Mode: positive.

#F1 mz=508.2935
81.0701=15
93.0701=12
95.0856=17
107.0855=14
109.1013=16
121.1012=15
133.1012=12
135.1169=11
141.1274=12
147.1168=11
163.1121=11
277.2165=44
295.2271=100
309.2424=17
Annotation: Candidate ion formulas, none certain: C24H46NO8S+ (score 0.29, explains 100%). Small ions: 163.1121 C11H15O+, 147.1168 C11H15+, 141.1274 C9H17O+, 135.1169 C10H15+, 133.1012 C10H13+, 121.1012 C9H13+, 109.1013 C8H13+, 107.0855 C8H11+, 95.0856 C7H11+, 93.0701 C7H9+, 81.0701 C6H9+. RT = 10.5 min

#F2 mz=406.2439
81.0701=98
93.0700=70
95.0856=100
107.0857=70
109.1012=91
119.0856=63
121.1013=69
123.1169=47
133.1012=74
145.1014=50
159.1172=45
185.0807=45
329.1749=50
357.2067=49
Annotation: Ion C19H36NO8+, likely [M+NH4]+ of C19H32O8; structure open. Confidence 0.71. RT = 10.4 min.
Fragment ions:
  185.0807 = C9H13O4+
  159.1172 = C12H15+
  145.1014 = C11H13+
  133.1012 = C10H13+
  123.1169 = C9H15+
  121.1013 = C9H13+
  119.0856 = C9H11+
  109.1012 = C8H13+
  107.0857 = C8H11+
  95.0856 = C7H11+
  93.0700 = C7H9+
  81.0701 = C6H9+

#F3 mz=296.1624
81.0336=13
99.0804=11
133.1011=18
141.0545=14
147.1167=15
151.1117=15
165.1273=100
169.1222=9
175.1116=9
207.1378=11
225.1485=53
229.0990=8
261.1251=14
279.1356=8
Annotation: Ion C17H23NNaO2+, likely [M+Na]+ of C17H23NO2; structure open. This ion alone may not settle the call. Confidence 0.81. RT = 9.6 min.
Fragment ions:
  279.1356 = C17H20NaO2+
  225.1485 = C14H20NNa+•
  207.1378 = C13H19O2+
  175.1116 = C12H15O+
  169.1222 = C10H17O2+
  165.1273 = C11H17O+
  151.1117 = C10H15O+
  147.1167 = C11H15+
  141.0545 = C8H8NNa+•
  133.1011 = C10H13+
  99.0804 = C6H11O+
  81.0336 = C5H5O+

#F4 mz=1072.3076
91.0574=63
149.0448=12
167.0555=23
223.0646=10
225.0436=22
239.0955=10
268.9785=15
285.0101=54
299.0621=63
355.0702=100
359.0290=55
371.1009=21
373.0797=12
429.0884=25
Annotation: Reads as siloxane background ion. Confidence 0.95. RT = 11.2 min

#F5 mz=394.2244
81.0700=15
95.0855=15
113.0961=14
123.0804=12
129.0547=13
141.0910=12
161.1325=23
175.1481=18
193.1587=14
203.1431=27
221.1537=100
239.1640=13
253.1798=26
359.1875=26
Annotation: Losses from the precursor: H2O + NH3 to 359.1875. Small ions: 161.1325 C12H17+, 141.0910 C8H13O2+, 129.0547 C6H9O3+, 123.0804 C8H11O+, 113.0961 C7H13O+, 95.0855 C7H11+, 81.0700 C6H9+. RT = 9.8 min

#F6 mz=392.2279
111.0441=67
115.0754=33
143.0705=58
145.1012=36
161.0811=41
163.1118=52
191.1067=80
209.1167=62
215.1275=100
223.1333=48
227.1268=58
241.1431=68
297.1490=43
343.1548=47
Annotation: Ion formula probably C18H34NO8+. Confidence 0.67. RT = 9.6 min.
Fragment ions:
  241.1431 = C13H21O4+
  215.1275 = C11H19O4+
  209.1167 = C12H17O3+
  191.1067 = C12H15O2+
  163.1118 = C11H15O+
  161.0811 = C7H13O4+
  145.1012 = C11H13+
  143.0705 = C7H11O3+
  115.0754 = C6H11O2+
  111.0441 = C6H7O2+

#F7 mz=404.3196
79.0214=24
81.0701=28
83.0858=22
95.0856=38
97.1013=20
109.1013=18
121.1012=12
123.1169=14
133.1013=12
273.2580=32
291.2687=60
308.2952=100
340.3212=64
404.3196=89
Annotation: Candidate ion formulas, none certain: C22H46NO3S+ (score 0.78, explains 100%). If right, neutral C22H45NO3S, [M+H]+. If C22H46NO3S+: assigned ions: 340.3212 C21H42NO2+, 308.2952 C20H38NO+, 291.2687 C20H35O+, 273.2580 C20H33+, 133.1013 C10H13+, 123.1169 C9H15+, 121.1012 C9H13+, 109.1013 C8H13+, 97.1013 C7H13+, 95.0856 C7H11+, 83.0858 C6H11+, 81.0701 C6H9+, 79.0214 C2H7OS+. RT = 11.4 min

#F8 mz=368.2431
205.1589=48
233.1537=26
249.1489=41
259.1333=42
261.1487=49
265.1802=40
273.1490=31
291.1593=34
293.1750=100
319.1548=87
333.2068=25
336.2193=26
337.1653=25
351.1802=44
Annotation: Ion formula probably C20H34NO5+. Confidence 0.89. RT = 9.8 min.
Fragment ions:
  333.2068 = C20H29O4+
  293.1750 = C17H25O4+
  291.1593 = C17H23O4+
  273.1490 = C17H21O3+
  265.1802 = C16H25O3+
  249.1489 = C15H21O3+
  233.1537 = C15H21O2+
  205.1589 = C14H21O+

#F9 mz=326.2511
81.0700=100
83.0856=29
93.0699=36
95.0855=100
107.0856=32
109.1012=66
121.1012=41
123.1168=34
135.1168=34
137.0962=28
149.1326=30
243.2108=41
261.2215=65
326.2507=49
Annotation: Ion formula probably C19H36NOS+. This ion alone may not settle the call. Confidence 0.76. RT = 10.8 min.
Fragment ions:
  326.2507 = C19H36NOS+ (precursor)
  261.2215 = C18H29O+
  243.2108 = C18H27+
  149.1326 = C11H17+
  137.0962 = C9H13O+
  135.1168 = C10H15+
  123.1168 = C9H15+
  121.1012 = C9H13+
  109.1012 = C8H13+
  107.0856 = C8H11+
  95.0855 = C7H11+
  93.0699 = C7H9+
  83.0856 = C6H11+
  81.0700 = C6H9+

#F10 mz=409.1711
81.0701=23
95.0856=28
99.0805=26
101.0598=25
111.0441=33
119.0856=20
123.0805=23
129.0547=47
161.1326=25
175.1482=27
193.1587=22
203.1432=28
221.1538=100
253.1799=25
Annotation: Candidate ion formulas, none certain: C17H29O11+ (score 0.43, explains 100%). Small ions: 161.1326 C12H17+, 129.0547 C6H9O3+, 123.0805 C8H11O+, 119.0856 C9H11+, 111.0441 C6H7O2+, 101.0598 C5H9O2+, 99.0805 C6H11O+, 95.0856 C7H11+, 81.0701 C6H9+. RT = 10.1 min

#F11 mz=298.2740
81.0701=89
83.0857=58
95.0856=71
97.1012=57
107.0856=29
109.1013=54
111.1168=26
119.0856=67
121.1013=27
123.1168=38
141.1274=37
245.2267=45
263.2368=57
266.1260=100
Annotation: The ion is C18H36NO2+. Class: Fatty Acyls. Confidence 1.00. RT = 10.6 min.
Fragment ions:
  263.2368 = C18H31O+
  245.2267 = C18H29+
  141.1274 = C9H17O+
  123.1168 = C9H15+
  121.1013 = C9H13+
  119.0856 = C9H11+
  111.1168 = C8H15+
  109.1013 = C8H13+
  107.0856 = C8H11+
  97.1012 = C7H13+
  95.0856 = C7H11+
  83.0857 = C6H11+
  81.0701 = C6H9+
Structure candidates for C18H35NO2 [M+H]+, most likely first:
  CCCCCCCCCC(=O)CCCCCCCC(N)=O (in silico): 17%
  8-(3-octyloxiran-2-yl)octanamide, CCCCCCCCC1OC1CCCCCCCC(N)=O: 4%
  other: 79%

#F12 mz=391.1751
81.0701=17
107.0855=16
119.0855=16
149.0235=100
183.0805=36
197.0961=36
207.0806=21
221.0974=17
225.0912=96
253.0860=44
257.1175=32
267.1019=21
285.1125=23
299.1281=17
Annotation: Ion formula probably C21H27O7+. Confidence 0.79. RT = 9.7 min.
Fragment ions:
  299.1281 = C18H19O4+
  285.1125 = C17H17O4+
  257.1175 = C16H17O3+
  225.0912 = C15H13O2+
  207.0806 = C15H11O+
  197.0961 = C14H13O+
  183.0805 = C13H11O+
  149.0235 = C8H5O3+
  119.0855 = C9H11+
  107.0855 = C8H11+
  81.0701 = C6H9+

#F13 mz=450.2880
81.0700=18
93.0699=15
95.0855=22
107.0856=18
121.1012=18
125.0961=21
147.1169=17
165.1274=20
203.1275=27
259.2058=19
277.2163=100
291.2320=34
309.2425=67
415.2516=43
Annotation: Candidate ion formulas, none certain: C22H44NO6S+ (score 0.17, explains 85%). Losses from the precursor: H2O + NH3 to 415.2516. Small ions: 165.1274 C11H17O+, 147.1169 C11H15+, 125.0961 C8H13O+, 121.1012 C9H13+, 107.0856 C8H11+, 95.0855 C7H11+, 93.0699 C7H9+, 81.0700 C6H9+. RT = 10.6 min

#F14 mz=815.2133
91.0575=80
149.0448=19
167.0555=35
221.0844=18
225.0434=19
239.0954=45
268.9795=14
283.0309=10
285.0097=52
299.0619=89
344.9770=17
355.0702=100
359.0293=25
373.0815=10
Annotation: Reads as siloxane background ion. Confidence 0.95. RT = 12.0 min

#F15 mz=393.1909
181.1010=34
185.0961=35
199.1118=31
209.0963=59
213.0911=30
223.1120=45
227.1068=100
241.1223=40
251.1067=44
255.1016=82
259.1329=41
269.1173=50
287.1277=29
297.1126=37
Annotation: Ion C21H29O7+, likely [M+H]+ of C21H28O7; structure open. Confidence 0.86. RT = 9.6 min.
Fragment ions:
  297.1126 = C18H17O4+
  287.1277 = C17H19O4+
  259.1329 = C16H19O3+
  241.1223 = C16H17O2+
  227.1068 = C15H15O2+
  213.0911 = C14H13O2+
  209.0963 = C15H13O+
  199.1118 = C14H15O+
  185.0961 = C13H13O+
  181.1010 = C14H13+

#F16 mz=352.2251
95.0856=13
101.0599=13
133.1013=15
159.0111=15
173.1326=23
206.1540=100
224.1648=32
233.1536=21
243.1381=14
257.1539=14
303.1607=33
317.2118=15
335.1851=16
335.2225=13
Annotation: Small ions: 173.1326 C13H17+, 133.1013 C10H13+, 101.0599 C5H9O2+, 95.0856 C7H11+. RT = 10.0 min

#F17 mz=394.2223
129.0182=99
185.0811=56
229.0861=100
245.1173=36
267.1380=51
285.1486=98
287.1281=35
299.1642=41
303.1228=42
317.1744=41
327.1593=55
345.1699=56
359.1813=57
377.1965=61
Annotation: Ion C21H32NO6+, likely [M+NH4]+ of C21H28O6; structure open. This scan alone may not settle the call. Confidence 0.90. RT = 9.4 min.
Fragment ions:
  377.1965 = C21H29O6+
  345.1699 = C20H25O5+
  327.1593 = C20H23O4+
  317.1744 = C19H25O4+
  299.1642 = C19H23O3+
  285.1486 = C18H21O3+
  267.1380 = C18H19O2+
  245.1173 = C15H17O3+
  185.0811 = C9H13O4+
  129.0182 = C5H5O4+

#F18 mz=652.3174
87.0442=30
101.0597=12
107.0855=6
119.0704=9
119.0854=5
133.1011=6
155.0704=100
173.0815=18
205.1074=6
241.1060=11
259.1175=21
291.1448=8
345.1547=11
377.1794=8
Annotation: Ion C29H50NO15+, likely [M+NH4]+ of C29H46O15; structure open. Class: Carboxylic acids and derivatives. Confidence 0.88. RT = 9.8 min.
Fragment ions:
  345.1547 = C16H25O8+
  291.1448 = C13H23O7+
  259.1175 = C12H19O6+
  205.1074 = C9H17O5+
  173.0815 = C8H13O4+
  155.0704 = C8H11O3+
  133.1011 = C10H13+
  119.0854 = C9H11+
  119.0704 = C5H11O3+
  107.0855 = C8H11+
  101.0597 = C5H9O2+
  87.0442 = C4H7O2+
Structure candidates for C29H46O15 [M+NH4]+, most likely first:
  COC(=O)CC(C)OC(=O)CC(C)OC(=O)CC(C)OC(=O)CC(C)OC(=O)CC(C)OC(=O)CC(C)OC(=O)CC(C)O (in silico): 15%
  other: 85%

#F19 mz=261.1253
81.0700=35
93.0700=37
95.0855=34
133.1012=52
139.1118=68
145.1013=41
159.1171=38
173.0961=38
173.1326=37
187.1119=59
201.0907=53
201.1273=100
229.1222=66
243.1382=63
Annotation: Ion formula probably C17H18NaO+. This ion alone may not settle the call. Confidence 0.72. RT = 9.6 min.
Fragment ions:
  201.1273 = C14H17O+
  187.1119 = C13H15O+
  173.1326 = C13H17+
  173.0961 = C12H13O+
  159.1171 = C12H15+
  145.1013 = C11H13+
  139.1118 = C9H15O+
  133.1012 = C10H13+
  95.0855 = C7H11+
  93.0700 = C7H9+
  81.0700 = C6H9+

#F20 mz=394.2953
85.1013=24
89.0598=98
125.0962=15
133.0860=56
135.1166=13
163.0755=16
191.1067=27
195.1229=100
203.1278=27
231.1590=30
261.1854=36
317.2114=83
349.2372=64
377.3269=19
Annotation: Losses from the precursor: C2H7N to 349.2372. Small ions: 135.1166 C10H15+, 133.0860 C6H13O3+, 125.0962 C8H13O+, 89.0598 C4H9O2+, 85.1013 C6H13+. RT = 11.2 min

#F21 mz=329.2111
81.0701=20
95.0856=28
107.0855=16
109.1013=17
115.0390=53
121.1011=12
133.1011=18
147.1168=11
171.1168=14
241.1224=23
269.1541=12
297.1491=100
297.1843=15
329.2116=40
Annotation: The ion is C21H29O3+. Confidence 0.94. RT = 10.4 min.
Fragment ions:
  329.2116 = C21H29O3+ (precursor)
  297.1843 = C20H25O2+
  269.1541 = C18H21O2+
  241.1224 = C16H17O2+
  171.1168 = C13H15+
  147.1168 = C11H15+
  133.1011 = C10H13+
  121.1011 = C9H13+
  115.0390 = C5H7O3+
  109.1013 = C8H13+
  107.0855 = C8H11+
  95.0856 = C7H11+
  81.0701 = C6H9+

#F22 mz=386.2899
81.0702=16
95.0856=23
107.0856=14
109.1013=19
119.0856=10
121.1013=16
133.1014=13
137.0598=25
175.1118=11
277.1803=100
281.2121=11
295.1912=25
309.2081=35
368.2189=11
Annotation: Ion formula probably C21H40NO5+. This ion alone may not settle the call. RT = 10.6 min

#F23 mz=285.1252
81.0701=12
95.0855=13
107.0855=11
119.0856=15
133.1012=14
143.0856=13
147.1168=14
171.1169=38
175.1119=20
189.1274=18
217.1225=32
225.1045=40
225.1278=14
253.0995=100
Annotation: Ion formula probably C15H22ClO3+. Confidence 0.64. RT = 9.7 min.
Fragment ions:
  253.0995 = C14H18ClO2+
  225.1045 = C13H18ClO+
  217.1225 = C14H17O2+
  189.1274 = C13H17O+
  175.1119 = C12H15O+
  171.1169 = C13H15+
  147.1168 = C11H15+
  143.0856 = C11H11+
  133.1012 = C10H13+
  119.0856 = C9H11+
  107.0855 = C8H11+
  95.0855 = C7H11+
  81.0701 = C6H9+

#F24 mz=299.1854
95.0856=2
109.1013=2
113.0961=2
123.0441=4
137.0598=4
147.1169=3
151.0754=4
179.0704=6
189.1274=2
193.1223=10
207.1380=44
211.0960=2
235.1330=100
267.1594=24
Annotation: Ion C16H27O5+, likely [M+H]+ of C16H26O5; structure open. Confidence 0.85. RT = 10.2 min.
Fragment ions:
  267.1594 = C15H23O4+
  235.1330 = C14H19O3+
  207.1380 = C13H19O2+
  193.1223 = C12H17O2+

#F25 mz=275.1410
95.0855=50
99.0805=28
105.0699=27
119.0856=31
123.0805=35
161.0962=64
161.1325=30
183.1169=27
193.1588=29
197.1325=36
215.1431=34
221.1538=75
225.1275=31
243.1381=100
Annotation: Small ions: 161.1325 C12H17+, 123.0805 C8H11O+, 119.0856 C9H11+, 105.0699 C8H9+, 99.0805 C6H11O+, 95.0855 C7H11+. RT = 10.0 min

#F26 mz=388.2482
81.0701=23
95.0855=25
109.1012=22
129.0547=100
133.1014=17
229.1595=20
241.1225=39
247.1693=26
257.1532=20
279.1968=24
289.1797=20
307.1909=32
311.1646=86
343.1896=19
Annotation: Ion formula probably C23H34NO4+. Confidence 0.81. RT = 10.6 min.
Fragment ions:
  343.1896 = C21H27O4+
  311.1646 = C20H23O3+
  307.1909 = C18H27O4+
  289.1797 = C18H25O3+
  257.1532 = C17H21O2+
  247.1693 = C16H23O2+
  241.1225 = C16H17O2+
  229.1595 = C16H21O+
  133.1014 = C10H13+
  129.0547 = C6H9O3+
  109.1012 = C8H13+
  95.0855 = C7H11+
  81.0701 = C6H9+

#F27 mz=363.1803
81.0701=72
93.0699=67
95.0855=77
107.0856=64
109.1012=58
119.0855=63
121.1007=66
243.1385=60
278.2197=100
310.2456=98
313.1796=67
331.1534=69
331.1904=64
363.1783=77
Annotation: Ion formula probably C20H27O6+. Confidence 0.68. RT = 9.6 min.
Fragment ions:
  363.1783 = C20H27O6+ (precursor)
  331.1534 = C19H23O5+
  243.1385 = C16H19O2+
  121.1007 = C9H13+
  119.0855 = C9H11+
  109.1012 = C8H13+
  107.0856 = C8H11+
  95.0855 = C7H11+
  93.0699 = C7H9+
  81.0701 = C6H9+

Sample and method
Source given for the study: environmental samples
Instrument: Q Exactive
Preparation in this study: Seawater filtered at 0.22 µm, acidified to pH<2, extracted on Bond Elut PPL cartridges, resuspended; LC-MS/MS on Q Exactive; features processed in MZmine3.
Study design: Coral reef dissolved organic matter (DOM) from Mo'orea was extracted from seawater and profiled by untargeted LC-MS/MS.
Material: seawater DOM (PPL extract)
Setting: coral reef, Mo'orea
Method: Q Exactive LC-MS/MS, PPL extract
Study: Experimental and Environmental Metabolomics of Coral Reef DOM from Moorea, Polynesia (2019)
